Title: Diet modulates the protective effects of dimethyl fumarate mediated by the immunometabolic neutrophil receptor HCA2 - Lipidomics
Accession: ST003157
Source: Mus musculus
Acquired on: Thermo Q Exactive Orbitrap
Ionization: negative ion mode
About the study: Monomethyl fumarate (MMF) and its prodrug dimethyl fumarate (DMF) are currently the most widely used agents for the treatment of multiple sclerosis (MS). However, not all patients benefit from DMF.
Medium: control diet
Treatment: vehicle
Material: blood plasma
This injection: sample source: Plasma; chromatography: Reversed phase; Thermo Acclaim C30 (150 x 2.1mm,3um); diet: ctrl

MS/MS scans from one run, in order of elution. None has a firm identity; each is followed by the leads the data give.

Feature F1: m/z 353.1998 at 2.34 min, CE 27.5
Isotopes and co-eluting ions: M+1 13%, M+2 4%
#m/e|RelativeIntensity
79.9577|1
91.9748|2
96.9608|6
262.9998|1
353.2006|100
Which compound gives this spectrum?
Best ion formula, uncertain: C16H33O6S-. Class: Organic sulfuric acids and derivatives. Confidence 0.70.
Annotated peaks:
  96.9608 = HO4S-
  353.2006 = C16H33O6S- precursor
Possible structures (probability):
  2-(2-dodecoxyethoxy)ethyl hydrogen sulfate, CCCCCCCCCCCCOCCOCCOS(=O)(=O)O as [M-H]-: 0.11
  1-hydroperoxyhexadecan-4-yl hydrogen sulfate, CCCCCCCCCCCCC(CCCOO)OS(=O)(=O)O as [M-H]-: 0.04
  sodium-tetradecyl-sulfate, CCCCC(CC)CCC(CC(C)C)OS(=O)(=O)O as [M+CH3COO]-: 0.03
  none of these: 0.82

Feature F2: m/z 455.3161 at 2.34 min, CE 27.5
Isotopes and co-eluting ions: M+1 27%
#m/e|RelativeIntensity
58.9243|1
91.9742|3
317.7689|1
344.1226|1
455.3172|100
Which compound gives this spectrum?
Best ion formula, uncertain: C29H43O4-.

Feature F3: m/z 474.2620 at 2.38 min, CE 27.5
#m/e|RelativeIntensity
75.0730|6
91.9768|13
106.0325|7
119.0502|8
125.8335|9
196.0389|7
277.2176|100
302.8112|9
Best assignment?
Probably LPC 13:0, C21H44NO7P, as [M+Na-2H]-. This ion alone may not settle the call. Confidence 0.70.
Annotated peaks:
  119.0502 = C8H7O-

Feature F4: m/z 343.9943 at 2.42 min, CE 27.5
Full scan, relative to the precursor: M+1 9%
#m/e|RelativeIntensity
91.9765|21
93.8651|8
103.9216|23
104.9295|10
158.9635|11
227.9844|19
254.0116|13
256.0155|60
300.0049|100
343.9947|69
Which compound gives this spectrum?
Mass differences fit CO2 to 300.0049. Tentative formulas, best first: C8H12NO10P2-, score 0.79. The first would be C8H13NO10P2 as [M-H]-. If C8H12NO10P2-: main product ions: 300.0049 C7H12NO8P2-, 256.0155 C6H12NO6P2-, 227.9844 C4H8NO6P2-, 158.9635 CH5O5P2-.

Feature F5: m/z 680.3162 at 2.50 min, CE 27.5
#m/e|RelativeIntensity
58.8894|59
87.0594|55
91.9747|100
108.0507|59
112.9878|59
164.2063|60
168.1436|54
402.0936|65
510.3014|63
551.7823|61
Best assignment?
The ion is C32H52NNaO11P-. This ion alone may not settle the call. Some main peaks are unassigned, so the spectrum may be mixed.

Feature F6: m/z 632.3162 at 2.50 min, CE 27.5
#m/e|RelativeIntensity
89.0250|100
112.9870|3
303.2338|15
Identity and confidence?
Best ion formula, uncertain: C28H52NNaO11P-. This ion alone may not settle the call. Confidence 0.70. The spectrum may be mixed.
Annotated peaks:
  89.0250 = C3H5O3-

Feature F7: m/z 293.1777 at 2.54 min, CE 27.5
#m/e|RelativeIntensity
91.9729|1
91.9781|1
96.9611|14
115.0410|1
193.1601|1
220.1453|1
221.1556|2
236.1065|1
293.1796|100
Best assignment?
Ion C14H29O4S-, likely [M-H]- of C14H30O4S; structure open. Confidence 0.77.
Annotated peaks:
  96.9611 = HO4S-
  193.1601 = C13H21O-
  221.1556 = C14H21O2- loss of H8O2S
  293.1796 = C14H29O4S- precursor
Possible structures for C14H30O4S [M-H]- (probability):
  Myristyl sulfate, CCCCCCCCCCCCCCOS(=O)(=O)O: 0.13
  sodium-tetradecyl-sulfate, CCCCC(CC)CCC(CC(C)C)OS(=O)(=O)O: 0.13
  none of these: 0.74

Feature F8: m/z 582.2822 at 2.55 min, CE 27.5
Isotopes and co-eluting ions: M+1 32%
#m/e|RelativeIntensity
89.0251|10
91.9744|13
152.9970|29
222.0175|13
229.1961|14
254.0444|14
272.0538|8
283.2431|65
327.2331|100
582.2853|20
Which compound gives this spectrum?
Best ion formula, uncertain: C29H45NO9P-. Confidence 0.61.
Annotated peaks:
  89.0251 = C3H5O3-
  152.9970 = C3H6O5P-
  222.0175 = C6H9NO6P-
  229.1961 = C17H25-
  254.0444 = C7H13NO7P-
  272.0538 = C7H15NO8P-
  283.2431 = C21H31-
  582.2853 = C29H45NO9P- precursor
Possible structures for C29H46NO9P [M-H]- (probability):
  CCC=CCC=CCC=CCC=CCC=CCC=CCCC(=O)OCC(O)COP(=O)(O)OCC(N)C(=O)OC (in silico): 0.11
  none of these: 0.89

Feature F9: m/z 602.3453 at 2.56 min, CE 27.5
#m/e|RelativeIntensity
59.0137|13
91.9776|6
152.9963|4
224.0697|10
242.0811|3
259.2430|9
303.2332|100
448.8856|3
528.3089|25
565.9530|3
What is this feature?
Probably LPC 20:4, C28H50NO7P, as [M+CH3COO]-. Confidence 0.80.
Annotated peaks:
  59.0137 = C2H3O2-
  224.0697 = C7H15NO5P-
  259.2430 = C19H31-
  303.2332 = C20H31O2-
  528.3089 = C27H47NO7P- loss of C3H6O2

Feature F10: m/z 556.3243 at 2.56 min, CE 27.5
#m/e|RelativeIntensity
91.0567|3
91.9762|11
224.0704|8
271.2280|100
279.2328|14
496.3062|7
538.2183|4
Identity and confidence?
A weak lead: LPC 16:0;O, C24H50NO8P, [M+HCOO]-. Confidence 0.80.
Annotated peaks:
  224.0704 = C7H15NO5P-
  271.2280 = C16H31O3-
  279.2328 = C18H31O2-
  496.3062 = C23H47NO8P- loss of C2H4O2

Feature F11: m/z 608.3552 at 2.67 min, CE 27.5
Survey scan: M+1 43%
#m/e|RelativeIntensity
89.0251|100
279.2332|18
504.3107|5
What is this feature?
Tentative formulas, best first: C29H55NO10P-, score 0.72; C31H50N3O9-, score 0.08. The first would be C29H56NO10P as [M-H]-. If C29H55NO10P-: assigned ions: 504.3107 C25H47NO7P-, 279.2332 C18H31O2-, 89.0251 C3H5O3-.

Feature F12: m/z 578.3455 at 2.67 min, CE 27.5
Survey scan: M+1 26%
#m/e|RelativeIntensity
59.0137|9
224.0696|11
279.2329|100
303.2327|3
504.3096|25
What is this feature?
Probably LPC 18:2, C26H50NO7P, as [M+CH3COO]-. Confidence 0.86.
Annotated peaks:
  59.0137 = C2H3O2-
  224.0696 = C7H15NO5P-
  279.2329 = C18H31O2-
  504.3096 = C25H47NO7P- loss of C3H6O2

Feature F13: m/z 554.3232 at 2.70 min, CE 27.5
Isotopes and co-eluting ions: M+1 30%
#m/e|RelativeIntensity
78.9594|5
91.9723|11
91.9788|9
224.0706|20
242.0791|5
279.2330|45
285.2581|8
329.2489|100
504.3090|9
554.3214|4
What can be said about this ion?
Best ion formula, uncertain: C29H49NO7P-. Confidence 0.75.
Annotated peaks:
  78.9594 = O3P-
  224.0706 = C7H15NO5P-
  242.0791 = C7H17NO6P-
  279.2330 = C18H31O2-
  285.2581 = C21H33-
  329.2489 = C22H33O2-
  504.3090 = C25H47NO7P- loss of C4H2
  554.3214 = C29H49NO7P- precursor

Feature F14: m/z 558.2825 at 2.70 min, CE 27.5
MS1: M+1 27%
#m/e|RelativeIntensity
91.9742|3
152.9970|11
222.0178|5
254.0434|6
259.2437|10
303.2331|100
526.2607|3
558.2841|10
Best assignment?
Ion C27H45NO9P-, likely [M-H]- of C27H46NO9P; structure open. Class: Glycerophospholipids. Confidence 0.72.
Annotated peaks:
  152.9970 = C3H6O5P-
  222.0178 = C6H9NO6P-
  254.0434 = C7H13NO7P-
  259.2437 = C19H31-
  303.2331 = C20H31O2-
  558.2841 = C27H45NO9P- precursor
Possible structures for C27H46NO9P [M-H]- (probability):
  CCCCCC=CCC=CCC=CCC=CCCCC(=O)OCC(O)COP(=O)(O)OCC(N)C(=O)OC (in silico): 0.08
  CCCCCC=CCC=CCC=CCC=CCCCC(=O)OC(CO)COP(=O)(O)OCC(N)C(=O)OC (in silico): 0.07
  none of these: 0.85

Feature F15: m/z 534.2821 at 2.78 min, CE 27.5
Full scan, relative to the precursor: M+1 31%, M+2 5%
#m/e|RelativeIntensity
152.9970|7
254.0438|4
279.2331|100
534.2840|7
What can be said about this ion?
Ion C25H45NO9P-, likely [M-H]- of C25H46NO9P; structure open. Class: Glycerophospholipids. Confidence 0.83.
Annotated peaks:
  152.9970 = C3H6O5P-
  279.2331 = C18H31O2-
  534.2840 = C25H45NO9P- precursor
Possible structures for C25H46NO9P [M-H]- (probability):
  CCCCCC=CCC=CCCCCCCCC(=O)OCC(O)COP(=O)(O)OCC(N)C(=O)OC (in silico): 0.14
  CCCCCC=CCC=CCCCCCCCC(=O)OC(CO)COP(=O)(O)OCC(N)C(=O)OC (in silico): 0.04
  none of these: 0.82

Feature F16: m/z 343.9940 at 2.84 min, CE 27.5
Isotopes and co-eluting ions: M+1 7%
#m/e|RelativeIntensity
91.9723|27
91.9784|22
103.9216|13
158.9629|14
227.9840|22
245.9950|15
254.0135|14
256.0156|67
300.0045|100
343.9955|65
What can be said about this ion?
Mass differences fit CO2 to 300.0045. Tentative formulas, best first: C8H10NO12S-, score 0.08.

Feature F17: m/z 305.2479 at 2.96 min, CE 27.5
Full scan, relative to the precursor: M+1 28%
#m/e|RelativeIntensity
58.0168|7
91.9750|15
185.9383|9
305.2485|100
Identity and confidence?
Best ion formula, uncertain: C20H33O2-.

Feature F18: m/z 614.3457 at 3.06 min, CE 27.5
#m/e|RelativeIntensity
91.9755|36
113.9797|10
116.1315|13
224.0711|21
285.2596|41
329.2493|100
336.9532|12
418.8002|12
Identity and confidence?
A weak lead: LPC 22:5, C30H52NO7P, [M+HCOO]-. This scan alone may not settle the call. Confidence 0.65.
Annotated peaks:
  285.2596 = C21H33-
  329.2493 = C22H33O2-

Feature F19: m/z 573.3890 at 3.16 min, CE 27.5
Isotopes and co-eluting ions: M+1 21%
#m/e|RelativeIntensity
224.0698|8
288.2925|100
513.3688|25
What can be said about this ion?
Mass differences fit C2H4O2 to 513.3688. Tentative formulas, best first: C33H53N2O6-, score 0.08.

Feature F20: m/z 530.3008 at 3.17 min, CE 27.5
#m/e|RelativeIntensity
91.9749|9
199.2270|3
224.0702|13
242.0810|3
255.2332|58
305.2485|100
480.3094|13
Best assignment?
Probably LPC 16:0, C24H50NO7P, as [M+Cl]-. Confidence 0.86.
Annotated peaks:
  255.2332 = C16H31O2-

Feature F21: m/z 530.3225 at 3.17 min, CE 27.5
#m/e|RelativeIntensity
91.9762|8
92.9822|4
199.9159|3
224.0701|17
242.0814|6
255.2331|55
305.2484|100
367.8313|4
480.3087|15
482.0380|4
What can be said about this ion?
Ion C27H49NO7P-, likely [M-H]- of C27H50NO7P; structure open. Class: Glycerophospholipids. This scan alone may not settle the call. Confidence 0.80. The spectrum may be mixed.
Annotated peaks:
  224.0701 = C7H15NO5P-
  255.2331 = C16H31O2-
  305.2484 = C20H33O2-
  480.3087 = C23H47NO7P- loss of C4H2
Possible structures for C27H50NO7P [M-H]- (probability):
  CCCCCCCCC=CCC=CCC=CCCCC(=O)OCC(O)COP(=O)(O)OCCN(C)C (in silico): 0.08
  none of these: 0.92

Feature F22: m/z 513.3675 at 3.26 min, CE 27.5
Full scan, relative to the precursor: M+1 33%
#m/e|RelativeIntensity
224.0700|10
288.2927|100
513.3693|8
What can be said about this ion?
Tentative formulas, best first: C24H54N2O7P-, score 0.42.

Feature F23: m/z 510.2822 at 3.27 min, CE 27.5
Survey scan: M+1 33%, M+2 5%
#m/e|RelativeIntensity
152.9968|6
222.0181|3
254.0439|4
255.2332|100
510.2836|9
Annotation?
Ion C23H45NO9P-, likely [M-H]- of C23H46NO9P; structure open. Class: Glycerophospholipids. Confidence 0.89.
Annotated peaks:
  152.9968 = C3H6O5P-
  254.0439 = C7H13NO7P-
  255.2332 = C16H31O2-
  510.2836 = C23H45NO9P- precursor
Possible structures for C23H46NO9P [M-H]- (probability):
  CCCCCCCCCCCCCCCC(=O)OCC(O)COP(=O)(O)OCC(N)C(=O)OC (in silico): 0.16
  CCCCCCCCCCCCCCCC(=O)OCC(COP(=O)(O)OCC(N)C(=O)O)OC (in silico): 0.03
  none of these: 0.81

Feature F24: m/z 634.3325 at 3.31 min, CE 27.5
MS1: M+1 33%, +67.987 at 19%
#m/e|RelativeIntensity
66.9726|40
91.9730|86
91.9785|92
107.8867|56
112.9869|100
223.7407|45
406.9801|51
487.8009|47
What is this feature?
The ion is C28H54NNaO11P-. This ion alone may not settle the call. Some main peaks are unassigned, so the spectrum may be mixed.

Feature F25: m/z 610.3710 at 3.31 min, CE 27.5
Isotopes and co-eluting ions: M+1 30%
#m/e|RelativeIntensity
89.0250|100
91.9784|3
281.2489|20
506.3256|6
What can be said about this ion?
By mass alone: 89.0250 C3H5O3-. Possible markers: 89.0250 (lactate). Tentative formulas, best first: C33H57NO5PS-, score 0.76; C31H52N3O9-, score 0.13. The first would be C33H58NO5PS as [M-H]-.

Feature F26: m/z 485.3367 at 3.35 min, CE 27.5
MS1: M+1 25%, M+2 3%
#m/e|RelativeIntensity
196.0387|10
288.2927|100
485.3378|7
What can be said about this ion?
Tentative formulas, best first: C22H50N2O7P-, score 0.44.

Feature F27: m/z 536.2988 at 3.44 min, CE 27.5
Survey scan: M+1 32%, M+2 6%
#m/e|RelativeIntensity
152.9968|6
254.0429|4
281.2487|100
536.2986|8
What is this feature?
[M-H]- of C25H48NO9P; a weak lead is CCCCCCCCC=CCCCCCCCC(=O)OCC(O)COP(=O)(O)OCC(N)C(=O)OC or something close to it. Class: Glycerophospholipids. Confidence 0.50.
Annotated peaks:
  152.9968 = C3H6O5P-
  254.0429 = C7H13NO7P-
  281.2487 = C18H33O2-
  536.2986 = C25H47NO9P- precursor
Possible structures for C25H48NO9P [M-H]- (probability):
  CCCCCCCCC=CCCCCCCCC(=O)OCC(O)COP(=O)(O)OCC(N)C(=O)OC: 0.35
  CCCCCCCCC=CCCCCCCCC(=O)OC(COC)COP(=O)(O)OCC(N)C(=O)O: 0.08
  CCCCCCCCC=CCCCCCCCC(=O)OCC(COC)OP(=O)(O)OCC(N)C(=O)O: 0.07
  CCCCCCCCC=CCCCCCCCC(=O)OCC(COP(=O)(O)OCC(N)C(=O)O)OC: 0.05
  none of these: 0.45

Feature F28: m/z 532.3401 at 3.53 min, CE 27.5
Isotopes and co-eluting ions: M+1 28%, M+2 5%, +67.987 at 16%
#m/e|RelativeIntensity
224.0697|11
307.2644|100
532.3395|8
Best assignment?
Ion C27H51NO7P-, likely [M-H]- of C27H52NO7P; structure open. Class: Glycerophospholipids. Confidence 0.84.
Annotated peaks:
  224.0697 = C7H15NO5P-
  307.2644 = C20H35O2-
  532.3395 = C27H51NO7P- precursor
Possible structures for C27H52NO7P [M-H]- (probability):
  CCCCCC=CCC=CCCCCCCCCCC(=O)OCC(O)COP(=O)(O)OCCN(C)C (in silico): 0.20
  none of these: 0.80

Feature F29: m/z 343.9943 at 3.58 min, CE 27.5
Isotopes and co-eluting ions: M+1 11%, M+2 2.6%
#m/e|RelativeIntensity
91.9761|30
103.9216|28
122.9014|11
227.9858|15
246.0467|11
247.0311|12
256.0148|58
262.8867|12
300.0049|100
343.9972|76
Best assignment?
Mass differences fit CO2 to 300.0049. Tentative formulas, best first: C8H12NO10P2-, score 0.67. The first would be C8H13NO10P2 as [M-H]-. If C8H12NO10P2-: main product ions: 300.0049 C7H12NO8P2-, 256.0148 C6H12NO6P2-, 227.9858 C4H8NO6P2-.

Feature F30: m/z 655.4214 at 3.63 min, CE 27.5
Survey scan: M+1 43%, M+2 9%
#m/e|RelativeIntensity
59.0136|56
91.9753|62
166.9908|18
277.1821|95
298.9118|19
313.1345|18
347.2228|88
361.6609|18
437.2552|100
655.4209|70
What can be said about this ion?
[M-H]- of C39H60O8; a weak lead is CC(C)(C)c1cc(CCC(=O)OCC(CO)(CO)COC(=O)CCc2cc(C(C)(C)C)c(O)c(C(C)(C)C)c2)cc(C(C)(C)C)c1O or something close to it. Class: Benzene and substituted derivatives. Confidence 0.52.
Annotated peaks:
  59.0136 = C2H3O2-
  277.1821 = C17H25O3-
  347.2228 = C21H31O4-
  437.2552 = C24H37O7-
  655.4209 = C39H59O8- precursor
Possible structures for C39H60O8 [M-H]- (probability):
  CC(C)(C)c1cc(CCC(=O)OCC(CO)(CO)COC(=O)CCc2cc(C(C)(C)C)c(O)c(C(C)(C)C)c2)cc(C(C)(C)C)c1O: 0.44
  none of these: 0.56
